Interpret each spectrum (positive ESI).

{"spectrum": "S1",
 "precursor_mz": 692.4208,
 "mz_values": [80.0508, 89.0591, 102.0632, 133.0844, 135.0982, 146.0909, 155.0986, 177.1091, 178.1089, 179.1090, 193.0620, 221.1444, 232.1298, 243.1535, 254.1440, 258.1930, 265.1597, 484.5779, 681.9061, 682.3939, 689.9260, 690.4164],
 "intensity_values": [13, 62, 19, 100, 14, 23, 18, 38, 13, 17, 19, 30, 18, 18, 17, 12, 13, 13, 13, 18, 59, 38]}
Tentative composition C34H62NO13+. A better scan would help confirm this. Some main peaks are unassigned, so the spectrum may be mixed. Eluted at 223 s.

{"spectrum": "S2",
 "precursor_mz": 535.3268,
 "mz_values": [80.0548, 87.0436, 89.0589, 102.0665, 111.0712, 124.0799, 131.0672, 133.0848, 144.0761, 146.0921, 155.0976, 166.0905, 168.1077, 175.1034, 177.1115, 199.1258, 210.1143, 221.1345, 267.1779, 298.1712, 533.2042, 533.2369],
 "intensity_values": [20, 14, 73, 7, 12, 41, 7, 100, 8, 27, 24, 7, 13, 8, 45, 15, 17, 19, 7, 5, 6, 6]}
Tentative composition C30H47O8+. A better scan would help confirm this. Eluted at 229 s.
Peak assignments: 87.0436 C4H7O2+

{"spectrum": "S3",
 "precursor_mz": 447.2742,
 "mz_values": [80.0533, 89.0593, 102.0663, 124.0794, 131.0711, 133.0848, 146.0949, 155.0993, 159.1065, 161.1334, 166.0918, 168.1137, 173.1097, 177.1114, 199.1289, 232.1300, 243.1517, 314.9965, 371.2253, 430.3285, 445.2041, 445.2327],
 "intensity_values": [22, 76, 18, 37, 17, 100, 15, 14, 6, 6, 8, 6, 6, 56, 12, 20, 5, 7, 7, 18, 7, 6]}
Tentative composition C26H39O6+. A better scan would help confirm this. Eluted at 221 s.

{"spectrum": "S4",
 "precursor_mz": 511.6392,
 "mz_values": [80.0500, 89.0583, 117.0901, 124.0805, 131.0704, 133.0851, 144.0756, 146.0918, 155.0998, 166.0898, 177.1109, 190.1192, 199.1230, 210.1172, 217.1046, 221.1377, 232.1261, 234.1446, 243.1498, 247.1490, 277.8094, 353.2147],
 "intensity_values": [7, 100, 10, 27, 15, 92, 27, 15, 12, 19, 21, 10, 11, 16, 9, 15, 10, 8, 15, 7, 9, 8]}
Small ions: 146.0918 C5H12N3O2+, 144.0756 C5H10N3O2+, 131.0704 C6H11O3+, 80.0500 C5H6N+. Eluted at 226 s.

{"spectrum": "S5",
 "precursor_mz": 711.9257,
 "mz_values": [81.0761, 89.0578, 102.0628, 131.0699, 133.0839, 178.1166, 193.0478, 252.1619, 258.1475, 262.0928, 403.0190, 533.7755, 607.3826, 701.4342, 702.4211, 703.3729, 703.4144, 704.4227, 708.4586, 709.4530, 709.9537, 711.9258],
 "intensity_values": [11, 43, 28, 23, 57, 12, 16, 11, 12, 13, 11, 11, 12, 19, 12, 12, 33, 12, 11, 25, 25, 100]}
No annotation. Eluted at 223 s.

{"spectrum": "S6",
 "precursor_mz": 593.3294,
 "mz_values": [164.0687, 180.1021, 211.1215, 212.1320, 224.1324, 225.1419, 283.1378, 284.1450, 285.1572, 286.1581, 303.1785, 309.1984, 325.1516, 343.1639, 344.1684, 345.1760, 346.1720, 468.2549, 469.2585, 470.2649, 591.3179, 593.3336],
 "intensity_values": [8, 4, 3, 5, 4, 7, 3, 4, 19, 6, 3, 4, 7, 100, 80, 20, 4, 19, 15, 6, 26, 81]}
C33H45N4O6+; most likely C33H44N4O6 as [M+H]+. No structure assigned. Eluted at 220 s.
Candidates for C33H44N4O6 [M+H]+, with the chance of each: 12% CCC1=C(C)C(=O)NC1CC1=NC(=Cc2[nH]c(CC3NC(=O)C(CC)C3C)c(C)c2CCC(=O)O)C(CCC(=O)O)=C1C (in silico); 4% CCC=C(C)C(Cc1[nH]c(C=C2N=C(CC3NC(=O)C(C)=C3CC)C(C)=C2CCC(=O)O)c(CCC(=O)O)c1C)NC=O; 84% other
Peak assignments: 180.1021 C10H14NO2+; 285.1572 C14H23NO5+•; 343.1639 C19H23N2O4+; 344.1684 C14H24N4O6+•; 345.1760 C14H25N4O6+; 468.2549 C31H34NO3+; 469.2585 C28H37O6+; 593.3336 C33H45N4O6+ (precursor)

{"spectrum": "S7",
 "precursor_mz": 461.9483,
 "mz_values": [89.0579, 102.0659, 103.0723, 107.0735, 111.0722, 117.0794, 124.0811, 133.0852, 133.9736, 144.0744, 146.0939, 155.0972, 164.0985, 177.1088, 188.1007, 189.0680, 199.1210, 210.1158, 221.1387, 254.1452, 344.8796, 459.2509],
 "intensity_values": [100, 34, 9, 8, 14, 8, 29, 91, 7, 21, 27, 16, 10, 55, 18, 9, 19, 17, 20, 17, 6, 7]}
Unassigned. Eluted at 222 s.

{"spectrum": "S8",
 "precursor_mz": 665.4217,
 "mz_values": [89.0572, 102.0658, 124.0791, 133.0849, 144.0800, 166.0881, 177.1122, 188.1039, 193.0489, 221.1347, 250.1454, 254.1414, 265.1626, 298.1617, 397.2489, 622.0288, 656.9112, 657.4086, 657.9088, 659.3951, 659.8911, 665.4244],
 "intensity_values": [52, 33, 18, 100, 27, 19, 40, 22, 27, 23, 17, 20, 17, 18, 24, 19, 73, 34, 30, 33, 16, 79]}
Tentative composition C32H66KO11+. A better scan would help confirm this. Some main peaks are unassigned, so the spectrum may be mixed. Eluted at 220 s.

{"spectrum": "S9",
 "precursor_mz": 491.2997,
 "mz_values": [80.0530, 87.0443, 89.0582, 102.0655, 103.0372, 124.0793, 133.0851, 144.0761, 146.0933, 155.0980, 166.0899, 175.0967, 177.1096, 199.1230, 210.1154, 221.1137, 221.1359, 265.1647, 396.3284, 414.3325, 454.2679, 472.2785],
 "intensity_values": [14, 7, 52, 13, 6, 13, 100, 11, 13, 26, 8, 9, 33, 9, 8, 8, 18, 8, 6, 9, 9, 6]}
Tentative composition C28H43O7+. A better scan would help confirm this. Eluted at 225 s.

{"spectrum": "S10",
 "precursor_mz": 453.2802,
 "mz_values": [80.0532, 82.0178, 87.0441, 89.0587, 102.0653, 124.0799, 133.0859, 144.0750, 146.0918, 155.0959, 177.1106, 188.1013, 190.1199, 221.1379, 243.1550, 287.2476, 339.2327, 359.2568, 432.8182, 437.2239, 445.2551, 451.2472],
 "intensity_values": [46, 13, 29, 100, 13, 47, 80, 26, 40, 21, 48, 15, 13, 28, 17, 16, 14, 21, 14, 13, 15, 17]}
Small ions: 146.0918 C5H12N3O2+, 133.0859 C6H13O3+, 102.0653 C3H8N3O+, 89.0587 C4H9O2+, 87.0441 C4H7O2+. Often a marker: 133.0859 (polyethylene glycol unit), 89.0587 (polyethylene glycol unit); isomers are possible. Eluted at 221 s.

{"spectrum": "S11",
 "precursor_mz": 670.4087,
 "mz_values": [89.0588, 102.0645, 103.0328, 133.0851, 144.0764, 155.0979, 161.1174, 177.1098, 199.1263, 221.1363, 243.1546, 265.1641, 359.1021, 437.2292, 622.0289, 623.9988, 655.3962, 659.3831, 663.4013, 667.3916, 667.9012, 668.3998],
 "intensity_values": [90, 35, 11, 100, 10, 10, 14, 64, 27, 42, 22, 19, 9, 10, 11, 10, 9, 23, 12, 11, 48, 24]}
Small ions: 161.1174 C8H17O3+, 89.0588 C4H9O2+. Often a marker: 89.0588 (polyethylene glycol unit); isomers are possible. Eluted at 221 s.

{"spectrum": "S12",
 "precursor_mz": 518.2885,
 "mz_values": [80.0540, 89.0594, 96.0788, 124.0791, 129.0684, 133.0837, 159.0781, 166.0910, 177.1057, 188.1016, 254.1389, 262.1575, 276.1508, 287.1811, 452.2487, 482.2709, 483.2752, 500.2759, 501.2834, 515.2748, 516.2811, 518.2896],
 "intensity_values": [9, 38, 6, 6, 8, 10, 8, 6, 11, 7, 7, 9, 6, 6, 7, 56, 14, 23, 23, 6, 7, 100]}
Neutral losses: H2O to 500.2759. Small ions: 89.0594 C4H9O2+. Often a marker: 89.0594 (polyethylene glycol unit); isomers are possible. Eluted at 226 s.

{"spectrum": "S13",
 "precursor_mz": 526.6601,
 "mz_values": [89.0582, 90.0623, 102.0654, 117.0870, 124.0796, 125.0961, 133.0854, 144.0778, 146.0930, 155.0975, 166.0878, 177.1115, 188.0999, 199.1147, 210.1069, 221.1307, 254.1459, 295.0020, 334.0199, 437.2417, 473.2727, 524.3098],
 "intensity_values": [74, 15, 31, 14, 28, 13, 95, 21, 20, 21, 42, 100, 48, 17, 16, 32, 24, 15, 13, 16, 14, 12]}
Small ions: 125.0961 C8H13O+, 102.0654 C3H8N3O+. Eluted at 229 s.

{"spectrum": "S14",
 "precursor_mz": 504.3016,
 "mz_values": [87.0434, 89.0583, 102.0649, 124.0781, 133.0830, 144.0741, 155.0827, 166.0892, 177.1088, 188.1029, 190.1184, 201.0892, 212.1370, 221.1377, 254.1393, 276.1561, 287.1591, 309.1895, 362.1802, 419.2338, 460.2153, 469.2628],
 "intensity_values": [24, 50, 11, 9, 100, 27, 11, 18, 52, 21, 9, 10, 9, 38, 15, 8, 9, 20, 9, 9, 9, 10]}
Tentative composition C21H46NO12+. A better scan would help confirm this. Some main peaks are unassigned, so the spectrum may be mixed. Eluted at 226 s.

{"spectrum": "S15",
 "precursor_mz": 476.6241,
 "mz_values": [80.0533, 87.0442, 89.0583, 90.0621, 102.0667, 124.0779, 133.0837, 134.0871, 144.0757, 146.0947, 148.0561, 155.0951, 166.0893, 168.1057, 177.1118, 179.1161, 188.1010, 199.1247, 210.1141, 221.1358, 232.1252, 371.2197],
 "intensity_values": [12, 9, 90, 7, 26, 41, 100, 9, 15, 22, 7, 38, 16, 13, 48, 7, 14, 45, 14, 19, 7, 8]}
Small ions: 144.0757 C5H10N3O2+, 87.0442 C4H7O2+. Eluted at 224 s.

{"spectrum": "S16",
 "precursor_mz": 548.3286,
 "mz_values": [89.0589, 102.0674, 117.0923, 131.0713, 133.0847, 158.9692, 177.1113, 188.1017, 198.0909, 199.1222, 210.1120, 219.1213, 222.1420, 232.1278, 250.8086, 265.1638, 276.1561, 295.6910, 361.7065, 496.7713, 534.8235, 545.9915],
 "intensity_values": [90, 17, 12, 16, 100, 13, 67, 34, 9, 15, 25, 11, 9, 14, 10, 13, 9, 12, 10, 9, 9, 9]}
Tentative composition C23H50NO13+. A better scan would help confirm this. Eluted at 230 s.
Peak assignments: 89.0589 C4H9O2+; 133.0847 C6H13O3+; 198.0909 C13H12NO+; 210.1120 C11H16NO3+; 219.1213 C10H19O5+; 265.1638 C12H25O6+

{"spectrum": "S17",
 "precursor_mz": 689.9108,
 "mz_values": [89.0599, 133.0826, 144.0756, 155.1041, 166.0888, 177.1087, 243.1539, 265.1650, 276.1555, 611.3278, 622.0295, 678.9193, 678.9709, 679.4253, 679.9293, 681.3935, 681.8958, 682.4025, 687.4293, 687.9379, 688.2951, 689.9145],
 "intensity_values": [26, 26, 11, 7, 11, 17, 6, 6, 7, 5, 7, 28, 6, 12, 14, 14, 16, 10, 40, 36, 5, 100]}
Small ions: 144.0756 C5H10N3O2+, 89.0599 C4H9O2+. Often a marker: 89.0599 (polyethylene glycol unit); isomers are possible. Eluted at 221 s.

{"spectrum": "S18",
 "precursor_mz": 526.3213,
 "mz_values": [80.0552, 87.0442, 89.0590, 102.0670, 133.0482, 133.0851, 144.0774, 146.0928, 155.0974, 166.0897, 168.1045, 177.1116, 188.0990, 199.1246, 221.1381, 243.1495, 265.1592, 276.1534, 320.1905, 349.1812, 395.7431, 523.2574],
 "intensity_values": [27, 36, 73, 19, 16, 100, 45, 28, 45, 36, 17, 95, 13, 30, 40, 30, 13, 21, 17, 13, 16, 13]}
Tentative composition C24H48NO11+. A better scan would help confirm this. Eluted at 228 s.
Peak assignments: 87.0442 C4H7O2+; 89.0590 C4H9O2+; 133.0482 C5H9O4+; 133.0851 C6H13O3+; 221.1381 C10H21O5+; 265.1592 C19H21O+

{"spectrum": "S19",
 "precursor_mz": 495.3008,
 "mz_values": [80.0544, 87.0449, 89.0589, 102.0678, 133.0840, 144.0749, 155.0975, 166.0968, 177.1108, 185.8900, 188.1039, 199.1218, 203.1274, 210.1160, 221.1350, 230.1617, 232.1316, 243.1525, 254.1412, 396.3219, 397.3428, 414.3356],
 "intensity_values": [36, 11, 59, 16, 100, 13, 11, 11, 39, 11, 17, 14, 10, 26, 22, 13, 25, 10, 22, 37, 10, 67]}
Small ions: 166.0968 C8H12N3O+, 89.0589 C4H9O2+, 87.0449 C4H7O2+. Often a marker: 89.0589 (polyethylene glycol unit); isomers are possible. Eluted at 225 s.

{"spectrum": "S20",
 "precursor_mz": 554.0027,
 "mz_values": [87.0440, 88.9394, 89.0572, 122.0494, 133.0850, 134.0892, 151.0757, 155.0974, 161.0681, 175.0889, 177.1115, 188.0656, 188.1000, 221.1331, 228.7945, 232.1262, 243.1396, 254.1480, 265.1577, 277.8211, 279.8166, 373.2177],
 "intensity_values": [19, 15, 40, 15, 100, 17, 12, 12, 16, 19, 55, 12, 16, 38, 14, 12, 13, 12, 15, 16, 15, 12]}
Small ions: 87.0440 C4H7O2+. Eluted at 230 s.

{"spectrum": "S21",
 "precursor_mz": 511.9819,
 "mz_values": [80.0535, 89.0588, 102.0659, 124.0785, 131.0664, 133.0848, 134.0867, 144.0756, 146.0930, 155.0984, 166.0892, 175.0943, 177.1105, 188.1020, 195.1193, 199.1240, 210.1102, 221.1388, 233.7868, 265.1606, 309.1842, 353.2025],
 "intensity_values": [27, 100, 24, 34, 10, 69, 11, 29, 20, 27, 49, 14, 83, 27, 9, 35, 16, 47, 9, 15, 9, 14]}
Small ions: 144.0756 C5H10N3O2+, 89.0588 C4H9O2+. Often a marker: 89.0588 (polyethylene glycol unit); isomers are possible. Eluted at 227 s.

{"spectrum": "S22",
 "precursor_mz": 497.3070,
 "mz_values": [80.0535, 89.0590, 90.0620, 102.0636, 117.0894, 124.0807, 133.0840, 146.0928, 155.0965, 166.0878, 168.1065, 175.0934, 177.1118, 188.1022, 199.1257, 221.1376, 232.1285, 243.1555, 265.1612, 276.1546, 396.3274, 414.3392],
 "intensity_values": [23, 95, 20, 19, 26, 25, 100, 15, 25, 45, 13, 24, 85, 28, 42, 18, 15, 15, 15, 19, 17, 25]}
Tentative composition C27H45O8+. A better scan would help confirm this. Some main peaks are unassigned, so the spectrum may be mixed. Eluted at 225 s.

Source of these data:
Sample origin: Homo sapiens
MS platform: maXis
Study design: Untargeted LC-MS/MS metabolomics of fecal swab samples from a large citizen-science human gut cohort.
Material: feces
Clinical group: unhealthy (not otherwise specified)
Extract: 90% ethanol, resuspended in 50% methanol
Study: AmericanGut3K dataset
